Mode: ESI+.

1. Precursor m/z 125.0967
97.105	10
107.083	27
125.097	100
The ion is C8H13O+. This scan alone may not settle the call. Retention time: 1.4 min.

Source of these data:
Organism or sample type: Homo sapiens
Acquired on: maXis
Preparation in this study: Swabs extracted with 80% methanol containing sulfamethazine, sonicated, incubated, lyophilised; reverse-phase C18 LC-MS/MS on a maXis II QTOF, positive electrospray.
Material: skin swab
Method: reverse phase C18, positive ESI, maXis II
Clinical group: deceased
Extract: 80% methanol
Treatment: decomposition of donor body outdoors
Project: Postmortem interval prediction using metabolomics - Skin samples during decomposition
